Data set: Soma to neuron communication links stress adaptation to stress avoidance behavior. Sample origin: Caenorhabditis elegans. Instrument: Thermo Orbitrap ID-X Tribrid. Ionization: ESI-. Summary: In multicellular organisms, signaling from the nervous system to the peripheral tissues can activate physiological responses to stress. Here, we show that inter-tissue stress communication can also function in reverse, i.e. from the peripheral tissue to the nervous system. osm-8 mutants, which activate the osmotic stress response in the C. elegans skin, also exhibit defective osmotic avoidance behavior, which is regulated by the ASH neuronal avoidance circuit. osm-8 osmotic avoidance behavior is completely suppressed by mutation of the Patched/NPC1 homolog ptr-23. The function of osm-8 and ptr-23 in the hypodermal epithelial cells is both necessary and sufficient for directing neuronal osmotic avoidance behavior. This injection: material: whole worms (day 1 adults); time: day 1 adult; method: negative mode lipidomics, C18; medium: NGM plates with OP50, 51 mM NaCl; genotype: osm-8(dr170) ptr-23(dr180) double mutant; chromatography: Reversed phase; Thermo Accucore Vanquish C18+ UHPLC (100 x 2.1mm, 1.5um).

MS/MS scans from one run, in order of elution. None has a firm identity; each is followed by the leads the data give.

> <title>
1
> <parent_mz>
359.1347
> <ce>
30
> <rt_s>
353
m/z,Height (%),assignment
59.0139,100,C2H3O2-
70.1390,11,
74.3560,12,
87.0087,13,C3H3O3-
101.4578,11,
113.0605,14,C6H9O2-
135.7042,10,
161.4910,12,
END
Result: Tentative composition C16H23O9-. (p = 0.83) The spectrum may be mixed.

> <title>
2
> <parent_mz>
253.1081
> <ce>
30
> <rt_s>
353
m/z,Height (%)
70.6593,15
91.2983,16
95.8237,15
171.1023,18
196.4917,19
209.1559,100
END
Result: Tentative composition C13H17O5-. This ion alone may not settle the call. The spectrum may be mixed.

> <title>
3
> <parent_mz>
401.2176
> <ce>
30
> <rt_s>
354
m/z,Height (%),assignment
59.0139,100,C2H3O2-
249.8412,15,
302.0429,16,
342.9905,17,
395.1596,15,
END
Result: Tentative composition C20H33O8-. (p = 0.89) The spectrum may be mixed.

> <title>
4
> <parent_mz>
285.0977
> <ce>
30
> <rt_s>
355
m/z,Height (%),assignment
59.0139,100,C2H3O2-
87.0084,43,C3H3O3- (C10H14O4 lost)
97.0661,36,C6H9O- (C7H8O6 lost)
122.0726,34,
267.1984,37,
END
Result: Tentative composition C13H17O7-. (p = 0.62) The spectrum may be mixed.

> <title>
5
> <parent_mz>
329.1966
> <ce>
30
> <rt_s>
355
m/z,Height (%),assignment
59.0138,100,C2H3O2-
87.0089,35,C3H3O3-
143.0710,33,C7H11O3- (C10H18O3 lost)
END
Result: Tentative composition C17H29O6-. (p = 0.62) The spectrum may be mixed.

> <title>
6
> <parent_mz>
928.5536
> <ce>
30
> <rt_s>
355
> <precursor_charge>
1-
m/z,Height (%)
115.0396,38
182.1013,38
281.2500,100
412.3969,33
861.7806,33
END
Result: Tentative composition C46H84NNaO14P-. This ion alone may not settle the call.

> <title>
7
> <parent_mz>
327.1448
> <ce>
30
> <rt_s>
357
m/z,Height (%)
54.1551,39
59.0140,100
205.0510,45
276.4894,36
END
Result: Tentative composition C16H23O7-. A better scan would help confirm this. The spectrum may be mixed.

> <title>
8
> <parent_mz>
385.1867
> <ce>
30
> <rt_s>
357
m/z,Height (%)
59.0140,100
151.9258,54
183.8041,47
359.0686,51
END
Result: Composition C19H29O8-; not identified further. A better scan would help confirm this. The spectrum may be mixed.

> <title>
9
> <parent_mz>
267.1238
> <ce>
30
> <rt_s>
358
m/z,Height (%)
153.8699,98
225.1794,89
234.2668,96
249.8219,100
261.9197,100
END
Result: Tentative composition C14H19O5-. This ion alone may not settle the call. The spectrum may be mixed.

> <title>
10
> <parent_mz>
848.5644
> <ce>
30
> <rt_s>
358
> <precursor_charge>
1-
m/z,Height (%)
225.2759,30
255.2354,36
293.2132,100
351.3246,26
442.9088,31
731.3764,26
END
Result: Tentative composition C44H83NO12P-. A better scan would help confirm this.

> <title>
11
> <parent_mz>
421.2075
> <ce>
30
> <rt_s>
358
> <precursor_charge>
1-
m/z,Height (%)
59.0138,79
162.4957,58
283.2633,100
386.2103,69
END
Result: Tentative composition C19H33O10-. This ion alone may not settle the call. Some main peaks are unassigned, so the spectrum may be mixed.

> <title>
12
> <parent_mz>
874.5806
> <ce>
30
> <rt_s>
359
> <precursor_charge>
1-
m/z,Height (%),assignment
113.0972,4,C7H13O-
130.9573,2,
152.9970,3,
168.0436,8,C4H11NO4P-
179.1071,2,
195.1398,10,C12H19O2-
222.0583,2,
223.1344,22,C13H19O3-
224.0696,7,C7H15NO5P-
227.8394,2,
281.2091,4,
281.2486,88,C18H33O2-
282.2527,4,
293.2125,100,C18H29O3-
294.2171,5,
295.2285,5,C18H31O3-
307.2281,7,C19H31O3-
311.2276,2,
454.7600,2,
506.3273,8,
526.0677,2,
712.4562,14,C38H67NO9P- (C8H18O3 lost)
782.5359,5,C43H77NO9P- (C3H8O3 lost)
END
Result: Likely the lipid PC 36:3;O2 (C44H82NO10P, [M+CH3COO]-). (p = 0.74)

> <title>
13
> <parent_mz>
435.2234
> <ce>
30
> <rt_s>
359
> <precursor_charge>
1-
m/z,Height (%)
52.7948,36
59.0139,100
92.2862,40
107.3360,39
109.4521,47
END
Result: Composition C20H35O10-; not identified further. This ion alone may not settle the call. Some main peaks are unassigned, so the spectrum may be mixed.

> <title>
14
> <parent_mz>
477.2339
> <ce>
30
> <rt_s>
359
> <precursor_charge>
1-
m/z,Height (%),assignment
59.0139,100,C2H3O2-
79.8102,23,
97.0660,45,C6H9O-
134.7448,27,
198.1167,21,
END
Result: Composition C22H37O11-; not identified further. A better scan would help confirm this. (p = 0.94) The spectrum may be mixed.

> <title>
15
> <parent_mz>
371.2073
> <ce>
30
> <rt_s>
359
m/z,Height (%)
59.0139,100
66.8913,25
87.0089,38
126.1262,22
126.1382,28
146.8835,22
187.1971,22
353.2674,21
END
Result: Tentative composition C19H31O7-. Some main peaks are unassigned, so the spectrum may be mixed. The spectrum may be mixed.

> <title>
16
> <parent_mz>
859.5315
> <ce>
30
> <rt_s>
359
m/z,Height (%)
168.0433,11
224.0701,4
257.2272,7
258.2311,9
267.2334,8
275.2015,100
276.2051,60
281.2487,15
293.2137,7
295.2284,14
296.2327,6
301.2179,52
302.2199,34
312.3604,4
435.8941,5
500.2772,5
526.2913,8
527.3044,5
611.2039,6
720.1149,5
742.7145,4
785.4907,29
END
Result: Lipid PC 38:9 (C46H74NO8P, [M+CH3COO]-); chains and positions are not fixed. What was isolated is the M+1 isotope of that ion. (p = 0.90)

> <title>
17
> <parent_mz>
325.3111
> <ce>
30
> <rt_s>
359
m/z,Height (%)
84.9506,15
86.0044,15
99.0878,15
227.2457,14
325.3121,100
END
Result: Tentative composition C21H41O2-. A better scan would help confirm this. The spectrum may be mixed.

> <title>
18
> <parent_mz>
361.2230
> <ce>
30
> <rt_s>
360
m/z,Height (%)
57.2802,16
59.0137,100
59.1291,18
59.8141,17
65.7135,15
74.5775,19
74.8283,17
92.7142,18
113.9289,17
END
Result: Composition C18H33O7-; not identified further. A better scan would help confirm this. The spectrum may be mixed.

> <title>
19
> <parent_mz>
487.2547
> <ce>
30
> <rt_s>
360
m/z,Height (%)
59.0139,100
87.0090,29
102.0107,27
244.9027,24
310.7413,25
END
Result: Candidate ion formulas, none certain: C24H39O10- (score 0.70, explains 67%). Assuming C24H39O10-: fragments: 87.0090 C3H3O3-, 59.0139 C2H3O2-. The spectrum may be mixed.
